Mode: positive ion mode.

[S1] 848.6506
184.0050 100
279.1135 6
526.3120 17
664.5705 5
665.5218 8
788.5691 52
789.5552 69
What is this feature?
Composition C50H91NO7P+; not identified further. A better scan would help confirm this. Some main peaks are unassigned, so the spectrum may be mixed. Eluted at 1363 s.

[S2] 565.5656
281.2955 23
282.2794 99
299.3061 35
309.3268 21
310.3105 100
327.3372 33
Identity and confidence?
Likely N-[2-(hexadecanoylamino)ethyl]octadecanamide, CCCCCCCCCCCCCCCCCC(=O)NCCNC(=O)CCCCCCCCCCCCCCC or a close isomer (C36H72N2O2, [M+H]+). Estimated probability 0.73. Eluted at 1367 s.
Peak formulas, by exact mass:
  m/z 281.2955 C18H37N2+
  m/z 282.2794 C18H36NO+
  m/z 299.3061 C18H39N2O+
  m/z 309.3268 C20H41N2+
  m/z 310.3105 C20H40NO+
  m/z 327.3372 C20H43N2O+
Structure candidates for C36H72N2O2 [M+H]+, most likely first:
  73% N-[2-(hexadecanoylamino)ethyl]octadecanamide, CCCCCCCCCCCCCCCCCC(=O)NCCNC(=O)CCCCCCCCCCCCCCC
  27% not listed

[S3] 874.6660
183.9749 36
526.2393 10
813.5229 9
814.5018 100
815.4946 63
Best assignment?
Tentative composition C52H93NO7P+. A better scan would help confirm this. Some main peaks are unassigned, so the spectrum may be mixed. Eluted at 1372 s.

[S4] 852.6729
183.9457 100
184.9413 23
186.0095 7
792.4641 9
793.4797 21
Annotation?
Tentative composition C50H93NO7P+. What was isolated is the M+2 isotope of that ion. Eluted at 1372 s.

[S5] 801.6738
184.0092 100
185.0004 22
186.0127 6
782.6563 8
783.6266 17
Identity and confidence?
Tentative composition C46H92N2O6P+. What was isolated is the M+2 isotope of that ion. Eluted at 1374 s.

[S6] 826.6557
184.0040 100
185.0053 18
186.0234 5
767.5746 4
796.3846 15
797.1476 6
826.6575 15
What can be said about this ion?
Tentative composition C48H91NO7P+. What was isolated is the M+2 isotope of that ion. Eluted at 1377 s.

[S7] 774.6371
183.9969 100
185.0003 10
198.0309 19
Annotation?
Tentative composition C44H89NO7P+. A better scan would help confirm this. Some main peaks are unassigned, so the spectrum may be mixed. Eluted at 1377 s.

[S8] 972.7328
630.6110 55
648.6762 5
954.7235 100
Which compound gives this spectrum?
Probably Hex2Cer 42:2;O2, C54H101NO13, as [M+H]+. A better scan would help confirm this. Estimated probability 0.86. Eluted at 1380 s.
Peak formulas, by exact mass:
  m/z 954.7235 C54H100NO12+ loss of H2O

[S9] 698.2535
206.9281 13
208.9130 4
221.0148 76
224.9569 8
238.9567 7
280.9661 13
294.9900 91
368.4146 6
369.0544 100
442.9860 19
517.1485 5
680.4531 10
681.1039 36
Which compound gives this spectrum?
Reads as siloxane background ion. A better scan would help confirm this. Estimated probability 0.93. Eluted at 1381 s.

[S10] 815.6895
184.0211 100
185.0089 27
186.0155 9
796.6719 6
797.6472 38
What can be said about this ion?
Tentative composition C47H94N2O6P+. What was isolated is the M+2 isotope of that ion. Eluted at 1382 s.

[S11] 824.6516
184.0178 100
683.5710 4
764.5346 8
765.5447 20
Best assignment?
Tentative composition C48H91NO7P+. A better scan would help confirm this. Some main peaks are unassigned, so the spectrum may be mixed. Eluted at 1383 s.

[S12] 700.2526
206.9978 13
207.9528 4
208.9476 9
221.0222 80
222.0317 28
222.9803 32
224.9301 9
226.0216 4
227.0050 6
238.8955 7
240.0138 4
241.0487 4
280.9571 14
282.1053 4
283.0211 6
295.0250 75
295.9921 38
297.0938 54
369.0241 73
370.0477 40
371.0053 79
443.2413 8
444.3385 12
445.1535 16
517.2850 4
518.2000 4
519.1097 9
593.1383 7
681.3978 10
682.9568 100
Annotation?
Reads as siloxane background ion. A better scan would help confirm this. Estimated probability 0.93. Eluted at 1384 s.

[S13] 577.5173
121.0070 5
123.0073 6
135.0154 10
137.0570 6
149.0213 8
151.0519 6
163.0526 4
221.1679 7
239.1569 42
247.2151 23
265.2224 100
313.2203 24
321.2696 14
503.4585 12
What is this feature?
Composition C37H69O4+; not identified further. A better scan would help confirm this. Some main peaks are unassigned, so the spectrum may be mixed. Eluted at 1392 s.

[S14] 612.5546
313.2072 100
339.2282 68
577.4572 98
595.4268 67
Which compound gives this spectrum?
Tentative composition C37H74NO5+. A better scan would help confirm this. Some main peaks are unassigned, so the spectrum may be mixed. Eluted at 1394 s.

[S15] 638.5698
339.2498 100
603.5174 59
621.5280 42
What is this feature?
Reads as inorganic or metal-containing ion. Estimated probability 0.65. Eluted at 1397 s.

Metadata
Sample origin: Homo sapiens
Mass spectrometer: LTQ Velos ETD
Run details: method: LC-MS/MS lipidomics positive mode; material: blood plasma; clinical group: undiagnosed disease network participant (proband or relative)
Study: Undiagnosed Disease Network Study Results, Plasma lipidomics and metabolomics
